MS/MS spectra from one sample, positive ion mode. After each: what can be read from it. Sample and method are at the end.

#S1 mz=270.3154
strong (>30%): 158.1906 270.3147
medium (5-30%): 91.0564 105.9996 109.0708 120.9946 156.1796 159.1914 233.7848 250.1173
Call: Ion formula C18H40N+; adduct and structure open. Retention 313 s.

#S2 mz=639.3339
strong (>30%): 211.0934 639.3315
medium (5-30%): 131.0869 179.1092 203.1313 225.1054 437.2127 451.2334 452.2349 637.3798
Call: Best ion formula, uncertain: C31H52NaO12+. Another ion of the same compound would help confirm this. Retention 315 s.

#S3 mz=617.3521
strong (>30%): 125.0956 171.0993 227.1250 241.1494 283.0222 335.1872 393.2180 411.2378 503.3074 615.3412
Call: Best ion formula, uncertain: C31H53O12+. This scan alone may not settle the call. Retention 315 s.

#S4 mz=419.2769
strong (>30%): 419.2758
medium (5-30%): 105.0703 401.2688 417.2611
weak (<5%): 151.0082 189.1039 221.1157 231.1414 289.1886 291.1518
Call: Best ion formula, uncertain: C25H39O5+. This scan alone may not settle the call. Retention 316 s.

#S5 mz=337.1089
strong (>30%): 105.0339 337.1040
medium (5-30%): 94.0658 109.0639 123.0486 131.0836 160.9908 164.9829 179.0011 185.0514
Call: Fragments with one fitting formula: 94.0658 C6H8N+. No formula scored well. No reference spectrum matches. Retention 318 s.

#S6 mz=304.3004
strong (>30%): 212.2378 [C14H30N+] 304.3007 [C21H38N+ (precursor)]
medium (5-30%): 91.0548 [C7H7+] 92.0568 213.2393
weak (<5%): 85.9573 93.9483
Call: Likely Benzododecinium, CCCCCCCCCCCC[N+](C)(C)Cc1ccccc1 or a close isomer (C21H38N, [M]+). This scan alone may not settle the call. (p = 0.90). Retention 322 s.
Possible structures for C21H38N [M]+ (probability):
- Benzododecinium, CCCCCCCCCCCC[N+](C)(C)Cc1ccccc1 (0.90)
- other (0.10)

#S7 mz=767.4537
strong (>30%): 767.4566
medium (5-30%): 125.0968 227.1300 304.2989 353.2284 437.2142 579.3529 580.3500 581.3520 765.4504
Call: Fragments with one fitting formula: 125.0968 C8H13O+. No formula scored well. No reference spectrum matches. Retention 323 s.

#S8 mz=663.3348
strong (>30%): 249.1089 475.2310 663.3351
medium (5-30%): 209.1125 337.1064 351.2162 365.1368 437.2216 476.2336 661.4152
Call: No formula scored well. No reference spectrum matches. Retention 323 s.

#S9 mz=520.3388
strong (>30%): 184.0735 [C5H15NO4P+]
medium (5-30%): 104.1087 125.0005 [C2H6O4P+] 166.0624 [C5H13NO3P+] 185.0762 337.2756 520.3394 [C26H51NO7P+ (precursor)]
weak (<5%): 309.1604 503.3301 517.3851
Call: Ion C26H51NO7P+, likely [M+H]+ of C26H50NO7P; structure open. Likely class: Glycerophospholipids. This scan alone may not settle the call. (p = 0.90). Retention 327 s.

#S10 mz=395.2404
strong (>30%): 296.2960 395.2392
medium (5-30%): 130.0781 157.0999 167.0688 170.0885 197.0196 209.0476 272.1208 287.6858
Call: No formula scored well. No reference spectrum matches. Retention 331 s.

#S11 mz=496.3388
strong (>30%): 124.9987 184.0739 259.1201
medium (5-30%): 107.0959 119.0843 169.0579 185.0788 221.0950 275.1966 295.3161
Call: Best ion formula, uncertain: C24H51NO7P+. Retention 332 s.

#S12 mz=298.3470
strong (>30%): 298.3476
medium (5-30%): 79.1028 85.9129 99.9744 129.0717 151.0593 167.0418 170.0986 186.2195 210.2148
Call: Best ion formula, uncertain: C20H44N+. Some main peaks are unassigned, so the spectrum may be mixed. Retention 341 s.

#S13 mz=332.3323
strong (>30%): 240.2688 [C16H34N+] 332.3333 [C23H42N+ (precursor)]
medium (5-30%): 91.0554 92.0575 241.2730
Call: Tentatively Benzyl-dimethyl-tetradecylammonium, CCCCCCCCCCCCCC[N+](C)(C)Cc1ccccc1 or a related isomer (C23H42N, [M]+). This scan alone may not settle the call. (p = 0.57). Retention 350 s.
Possible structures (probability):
- Benzyl-dimethyl-tetradecylammonium, CCCCCCCCCCCCCC[N+](C)(C)Cc1ccccc1 as [M]+ (0.57)
- N-benzylhexadecan-1-amine, CCCCCCCCCCCCCCCCNCc1ccccc1 as [M+H]+ (0.04)
- other (0.39)

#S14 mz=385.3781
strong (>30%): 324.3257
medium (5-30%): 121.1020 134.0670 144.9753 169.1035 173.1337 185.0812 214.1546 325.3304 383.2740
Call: Fragments with one fitting formula: 121.1020 C9H13+. Candidate ion formulas, none certain: C23H49N2O2+, score 0.18. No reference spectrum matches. Retention 358 s.

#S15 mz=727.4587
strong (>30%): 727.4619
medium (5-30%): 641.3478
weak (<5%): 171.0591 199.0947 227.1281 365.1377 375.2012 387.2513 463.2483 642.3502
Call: Best ion formula, uncertain: C39H67O12+. This scan alone may not settle the call. Retention 359 s.

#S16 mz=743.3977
strong (>30%): 483.3672 [C28H51O6+] 484.3704
medium (5-30%): 97.1004 [C7H13+] 107.0862 [C8H11+] 125.0961 [C8H13O+] 171.1023 [C9H15O3+] 189.1162 227.1249 313.2742 [C19H37O3+] 403.2838 [C25H39O4+]
Call: A weak lead: PI 25:1;O2, C34H63O15P, [M+H]+. (p = 0.63). Retention 360 s.

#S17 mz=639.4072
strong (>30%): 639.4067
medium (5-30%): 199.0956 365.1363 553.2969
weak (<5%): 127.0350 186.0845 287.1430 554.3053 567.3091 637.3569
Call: Best ion formula, uncertain: C33H60NaO10+. This scan alone may not settle the call. Retention 362 s.

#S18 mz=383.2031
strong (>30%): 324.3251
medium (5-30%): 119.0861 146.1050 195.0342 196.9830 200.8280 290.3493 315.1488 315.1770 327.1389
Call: Mass differences fit C4H8 to 327.1389. Fragments with one fitting formula: 119.0861 C9H11+. No formula scored well. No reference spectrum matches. Retention 362 s.

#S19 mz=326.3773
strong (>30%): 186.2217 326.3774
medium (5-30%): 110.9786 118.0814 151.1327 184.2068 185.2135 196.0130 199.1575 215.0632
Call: Tentatively Didecyl-dimethylammonium, CCCCCCCCCC[N+](C)(C)CCCCCCCCCC or a related isomer (C22H48N, [M]+). Retention 365 s.

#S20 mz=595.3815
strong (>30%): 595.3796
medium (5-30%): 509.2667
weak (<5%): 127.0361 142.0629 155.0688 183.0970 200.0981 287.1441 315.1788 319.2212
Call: Ion formula C31H56NaO9+; adduct and structure open. This scan alone may not settle the call. Retention 365 s.

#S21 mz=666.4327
strong (>30%): 184.0735 [C5H15NO4P+]
medium (5-30%): 124.9997 [C2H6O4P+] 185.0769 663.3354 663.4642 664.4684
weak (<5%): 664.3393 666.4323 [C33H65NO10P+ (precursor)]
Call: Probably PC 25:1;O2, C33H64NO10P, as [M+H]+. (p = 0.81). Retention 366 s.

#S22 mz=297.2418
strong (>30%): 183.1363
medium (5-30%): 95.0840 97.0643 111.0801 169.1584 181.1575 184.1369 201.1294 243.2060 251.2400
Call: Ion formula C18H33O3+; adduct and structure open. Retention 367 s.

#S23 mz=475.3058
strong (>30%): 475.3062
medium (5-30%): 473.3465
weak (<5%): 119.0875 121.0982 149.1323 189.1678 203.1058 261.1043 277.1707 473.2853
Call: Best ion formula, uncertain: C28H43O6+. This scan alone may not settle the call. Retention 372 s.

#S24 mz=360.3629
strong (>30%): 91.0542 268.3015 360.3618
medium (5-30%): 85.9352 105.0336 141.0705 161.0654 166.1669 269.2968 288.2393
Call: Tentatively Cetalkonium, CCCCCCCCCCCCCCCC[N+](C)(C)Cc1ccccc1 or a related isomer (C25H46N, [M]+). Retention 377 s.

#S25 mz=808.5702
strong (>30%): 184.0739 [C5H15NO4P+]
medium (5-30%): 124.9990 [C2H6O4P+] 147.1165 [C11H15+] 165.0920 [C10H13O2+] 177.1232 185.0744 293.2129 447.3050 472.3124 790.5518
Call: Ion C42H83NO11P+, likely [M+H]+ of C42H82NO11P; structure open. Likely class: Glycerophospholipids. (p = 0.82). Retention 390 s.
Possible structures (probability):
- CCCCCCCCCCCCCCCC(=O)OCC(COP(=O)([O-])OCC[N+](C)(C)C)OC(=O)CCCCCCCC1OOC(CCCCCCCC)O1 as [M+H]+ (0.44)
- CCCCCCCCCCCCCCCC(=O)OCC(COP(=O)(O)OCC[N+](C)(C)C)OC(=O)CCCCCCCC1OOOC1CCCCCCCC as [M]+ (0.04)
- other (0.52)

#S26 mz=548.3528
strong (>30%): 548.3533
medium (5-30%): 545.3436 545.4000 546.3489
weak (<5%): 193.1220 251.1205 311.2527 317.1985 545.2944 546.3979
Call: No formula scored well. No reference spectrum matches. Retention 394 s.

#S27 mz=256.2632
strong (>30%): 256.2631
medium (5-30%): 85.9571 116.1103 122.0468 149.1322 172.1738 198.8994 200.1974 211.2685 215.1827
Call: Best ion formula, uncertain: C16H34NO+. This scan alone may not settle the call. Retention 402 s.

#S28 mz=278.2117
strong (>30%): 150.0539 [C8H8NO2+] 151.0621 [C8H9NO2+•]
medium (5-30%): 106.0657 [C7H8N+] 134.0601 [C8H8NO+] 135.0621 148.0754 [C9H10NO+] 152.0646 166.0879 167.0883 278.2104 [C17H28NO2+ (precursor)]
Call: Tentatively 2-Ethylhexyl 4-(dimethylamino)benzoate, CCCCC(CC)COC(=O)c1ccc(N(C)C)cc1 (C17H27NO2, [M+H]+). This scan alone may not settle the call. (p = 0.63). Retention 407 s.
Possible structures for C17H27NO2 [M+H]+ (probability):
- 2-Ethylhexyl 4-(dimethylamino)benzoate, CCCCC(CC)COC(=O)c1ccc(N(C)C)cc1 (0.63)
- octyl 4-(dimethylamino)benzoate, CCCCCCCCOC(=O)c1ccc(N(C)C)cc1 (0.07)
- other (0.30)

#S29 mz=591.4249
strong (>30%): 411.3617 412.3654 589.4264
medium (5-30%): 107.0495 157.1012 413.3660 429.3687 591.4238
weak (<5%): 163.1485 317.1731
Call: Best ion formula, uncertain: C35H59O7+. Retention 409 s.

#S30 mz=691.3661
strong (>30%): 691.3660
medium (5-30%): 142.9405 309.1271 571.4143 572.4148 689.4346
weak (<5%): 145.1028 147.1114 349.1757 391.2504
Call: Best ion formula, uncertain: C35H56NaO12+. Retention 420 s.

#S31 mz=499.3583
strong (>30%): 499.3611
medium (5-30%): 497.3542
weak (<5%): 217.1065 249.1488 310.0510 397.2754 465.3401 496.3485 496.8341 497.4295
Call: No formula scored well. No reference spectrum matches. Retention 430 s.

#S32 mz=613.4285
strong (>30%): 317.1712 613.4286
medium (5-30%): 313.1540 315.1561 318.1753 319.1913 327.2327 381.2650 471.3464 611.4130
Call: No formula scored well. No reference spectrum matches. Retention 434 s.

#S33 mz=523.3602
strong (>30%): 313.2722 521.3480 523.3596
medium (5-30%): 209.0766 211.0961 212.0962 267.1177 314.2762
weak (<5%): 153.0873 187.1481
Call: Ion formula C28H52NaO7+; adduct and structure open. Retention 435 s.

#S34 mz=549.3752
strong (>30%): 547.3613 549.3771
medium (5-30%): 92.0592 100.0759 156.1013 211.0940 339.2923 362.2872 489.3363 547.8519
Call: Fragments with one fitting formula: 100.0759 C5H10NO+. No formula scored well. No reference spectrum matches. Retention 441 s.

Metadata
Organism listed for the study: Homo sapiens
MS platform: maXis
Preparation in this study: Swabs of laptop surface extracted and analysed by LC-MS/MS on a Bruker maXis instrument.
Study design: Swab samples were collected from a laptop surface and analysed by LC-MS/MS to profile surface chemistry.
Material: laptop surface swab
Setting: laptop surface
Study: laptop v3
